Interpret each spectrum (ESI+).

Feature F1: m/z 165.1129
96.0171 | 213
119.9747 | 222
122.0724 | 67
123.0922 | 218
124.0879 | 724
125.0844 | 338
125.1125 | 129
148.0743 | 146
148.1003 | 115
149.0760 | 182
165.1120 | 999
Ion formula C8H13N4+; adduct and structure open. A better scan would help confirm this. RT 872 s.

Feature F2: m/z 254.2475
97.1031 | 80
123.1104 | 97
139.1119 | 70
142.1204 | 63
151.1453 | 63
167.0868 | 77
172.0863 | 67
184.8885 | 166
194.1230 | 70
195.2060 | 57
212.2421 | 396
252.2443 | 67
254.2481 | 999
Ion formula C16H32NO+; adduct and structure open. A better scan would help confirm this. RT 874 s.

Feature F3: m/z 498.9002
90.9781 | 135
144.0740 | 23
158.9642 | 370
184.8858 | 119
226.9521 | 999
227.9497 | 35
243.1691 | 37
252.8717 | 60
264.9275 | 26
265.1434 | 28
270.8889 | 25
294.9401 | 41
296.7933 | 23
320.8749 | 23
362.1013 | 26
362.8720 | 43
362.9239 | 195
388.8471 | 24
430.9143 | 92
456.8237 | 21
Reads as inorganic or metal-containing ion. Estimated probability 0.80. RT 873 s.

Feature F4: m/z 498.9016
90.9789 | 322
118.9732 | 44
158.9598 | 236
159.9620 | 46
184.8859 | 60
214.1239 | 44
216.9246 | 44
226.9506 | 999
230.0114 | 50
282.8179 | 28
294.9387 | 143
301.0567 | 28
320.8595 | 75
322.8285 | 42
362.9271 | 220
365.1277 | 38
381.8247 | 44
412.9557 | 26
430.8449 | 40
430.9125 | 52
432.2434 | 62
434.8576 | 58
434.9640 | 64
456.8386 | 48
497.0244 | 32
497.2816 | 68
Reads as inorganic or metal-containing ion. Estimated probability 0.80. RT 871 s.

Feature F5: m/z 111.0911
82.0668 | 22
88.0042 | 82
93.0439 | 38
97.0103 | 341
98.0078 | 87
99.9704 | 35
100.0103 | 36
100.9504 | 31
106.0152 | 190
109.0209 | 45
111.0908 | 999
Tentative composition C6H11N2+. A better scan would help confirm this. RT 873 s.

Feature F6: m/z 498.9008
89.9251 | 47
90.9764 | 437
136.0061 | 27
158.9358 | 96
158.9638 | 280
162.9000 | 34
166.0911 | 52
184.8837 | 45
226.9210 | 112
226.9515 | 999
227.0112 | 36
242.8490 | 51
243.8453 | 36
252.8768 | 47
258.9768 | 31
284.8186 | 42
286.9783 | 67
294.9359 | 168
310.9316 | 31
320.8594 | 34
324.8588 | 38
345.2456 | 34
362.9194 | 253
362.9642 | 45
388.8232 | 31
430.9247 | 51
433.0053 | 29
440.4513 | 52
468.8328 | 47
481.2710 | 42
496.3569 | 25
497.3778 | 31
Reads as inorganic or metal-containing ion. Estimated probability 0.80. RT 873 s.

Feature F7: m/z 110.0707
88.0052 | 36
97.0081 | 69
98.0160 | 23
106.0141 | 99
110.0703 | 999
Ion formula C5H8N3+; adduct and structure open. A better scan would help confirm this. RT 874 s.

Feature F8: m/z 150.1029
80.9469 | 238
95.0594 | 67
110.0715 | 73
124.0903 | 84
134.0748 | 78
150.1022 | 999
Tentative composition C8H12N3+. A better scan would help confirm this. RT 873 s.

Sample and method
Organism: Citrus sinensis
Instrument: maXis 4G
Preparation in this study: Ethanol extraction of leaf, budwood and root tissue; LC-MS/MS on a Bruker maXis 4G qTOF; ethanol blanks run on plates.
Disease rating: 3.5
Material: Leaf
Health: Sick
Strain: Parson Brown scion
Genotype: rootstock Sour Orange
Setting: orchard grove
Extract: ethanol
Title: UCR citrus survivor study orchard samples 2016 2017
